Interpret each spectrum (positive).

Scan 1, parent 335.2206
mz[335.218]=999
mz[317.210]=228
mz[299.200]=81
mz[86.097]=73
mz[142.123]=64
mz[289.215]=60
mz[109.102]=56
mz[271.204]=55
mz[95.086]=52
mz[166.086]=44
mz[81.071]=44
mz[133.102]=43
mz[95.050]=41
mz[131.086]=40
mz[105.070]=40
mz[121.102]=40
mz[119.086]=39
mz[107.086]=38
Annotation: Neutral losses: H2O to 317.210, 2 H2O to 299.200, CH2O2 to 289.215, CH2O2 + H2O to 271.204. Low-mass fragments fit 133.102 C10H13+, 131.086 C10H11+, 121.102 C9H13+, 119.086 C9H11+, 109.102 C8H13+, 107.086 C8H11+, 105.070 C8H9+, 95.086 C7H11+, 95.050 C6H7O+, 86.097 C5H12N+, 81.071 C6H9+. Commonly read as 86.097 (leucine or isoleucine immonium), though other structures fit. It comes off at 365 s.

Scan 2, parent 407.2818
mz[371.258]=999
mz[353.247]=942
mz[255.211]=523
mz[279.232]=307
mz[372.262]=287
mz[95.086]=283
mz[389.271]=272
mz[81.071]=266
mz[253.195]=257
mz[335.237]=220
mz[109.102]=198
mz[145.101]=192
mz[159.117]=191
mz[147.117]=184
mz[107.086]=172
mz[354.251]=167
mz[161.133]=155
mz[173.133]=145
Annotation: Ion C24H39O5+, likely [M+H]+ of C24H38O5; structure open. It comes off at 370 s.
Peaks: 81.071 C6H9+ | 95.086 C7H11+ | 107.086 C8H11+ | 109.102 C8H13+ | 145.101 C11H13+ | 147.117 C11H15+ | 159.117 C12H15+ | 161.133 C12H17+ | 173.133 C13H17+ | 255.211 C19H27+ (loss of C5H12O5) | 279.232 C18H31O2+ (loss of C6H8O3) | 335.237 C24H31O+ (loss of H8O4) | 353.247 C24H33O2+ (loss of 3 H2O) | 371.258 C24H35O3+ (loss of 2 H2O) | 389.271 C24H37O4+ (loss of H2O)

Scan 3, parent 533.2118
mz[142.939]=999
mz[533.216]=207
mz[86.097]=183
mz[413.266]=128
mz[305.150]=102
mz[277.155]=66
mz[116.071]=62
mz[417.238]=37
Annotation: Low-mass fragments fit 116.071 C5H10NO2+, 86.097 C5H12N+. Commonly read as 86.097 (leucine or isoleucine immonium), though other structures fit. It comes off at 380 s.

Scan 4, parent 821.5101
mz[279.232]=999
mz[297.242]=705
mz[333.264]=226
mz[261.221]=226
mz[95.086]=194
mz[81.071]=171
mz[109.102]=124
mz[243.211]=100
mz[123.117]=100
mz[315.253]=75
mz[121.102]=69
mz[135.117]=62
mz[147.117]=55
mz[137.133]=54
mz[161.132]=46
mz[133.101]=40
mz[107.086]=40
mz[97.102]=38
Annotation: Low-mass fragments fit 147.117 C11H15+, 137.133 C10H17+, 135.117 C10H15+, 123.117 C9H15+, 121.102 C9H13+, 109.102 C8H13+, 95.086 C7H11+, 81.071 C6H9+. It comes off at 382 s.

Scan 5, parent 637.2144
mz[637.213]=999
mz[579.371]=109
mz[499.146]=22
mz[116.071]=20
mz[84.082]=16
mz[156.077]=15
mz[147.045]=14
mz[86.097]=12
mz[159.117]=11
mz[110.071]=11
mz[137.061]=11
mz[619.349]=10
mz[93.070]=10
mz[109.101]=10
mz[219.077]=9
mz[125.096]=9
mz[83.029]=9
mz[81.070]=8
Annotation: Low-mass fragments fit 159.117 C12H15+, 156.077 C6H10N3O2+, 137.061 C8H9O2+, 125.096 C8H13O+, 116.071 C5H10NO2+, 110.071 C5H8N3+, 109.101 C8H13+, 93.070 C7H9+, 86.097 C5H12N+, 84.082 C5H10N+, 81.070 C6H9+. It comes off at 390 s.

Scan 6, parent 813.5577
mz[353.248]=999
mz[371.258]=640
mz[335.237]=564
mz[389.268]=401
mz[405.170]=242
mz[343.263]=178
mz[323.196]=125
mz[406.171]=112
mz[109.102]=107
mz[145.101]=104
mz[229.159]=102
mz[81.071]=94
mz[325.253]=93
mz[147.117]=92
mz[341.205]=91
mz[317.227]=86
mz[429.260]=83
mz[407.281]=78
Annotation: Low-mass fragments fit 147.117 C11H15+, 145.101 C11H13+, 109.102 C8H13+, 81.071 C6H9+. It comes off at 430 s.

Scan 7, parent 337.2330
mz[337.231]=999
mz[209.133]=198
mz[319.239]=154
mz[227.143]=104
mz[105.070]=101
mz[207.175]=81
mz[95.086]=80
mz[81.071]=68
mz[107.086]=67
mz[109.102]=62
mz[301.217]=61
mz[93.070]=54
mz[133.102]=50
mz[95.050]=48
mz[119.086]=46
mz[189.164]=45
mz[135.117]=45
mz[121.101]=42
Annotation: Low-mass fragments fit 135.117 C10H15+, 133.102 C10H13+, 121.101 C9H13+, 119.086 C9H11+, 109.102 C8H13+, 107.086 C8H11+, 105.070 C8H9+, 95.086 C7H11+, 95.050 C6H7O+, 93.070 C7H9+, 81.071 C6H9+. It comes off at 440 s.

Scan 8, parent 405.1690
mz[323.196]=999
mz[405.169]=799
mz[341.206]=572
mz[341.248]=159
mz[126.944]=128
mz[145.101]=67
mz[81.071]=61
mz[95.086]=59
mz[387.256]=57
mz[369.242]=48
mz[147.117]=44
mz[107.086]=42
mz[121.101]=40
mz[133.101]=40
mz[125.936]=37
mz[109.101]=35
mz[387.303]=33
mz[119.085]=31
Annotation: Low-mass fragments fit 145.101 C11H13+, 95.086 C7H11+, 81.071 C6H9+. Ranked ion formulas (unconfirmed): C17H29N2O7S+ 0.11. It comes off at 449 s.

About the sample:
Organism: Mus musculus
Acquired on: Q Exactive
Study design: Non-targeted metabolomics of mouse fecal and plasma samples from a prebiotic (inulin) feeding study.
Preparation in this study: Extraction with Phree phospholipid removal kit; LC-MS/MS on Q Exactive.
Run details: treatment: inulin prebiotic; extract: Phree phospholipid removal kit; material: feces
Study: Plasma and Fecal Samples
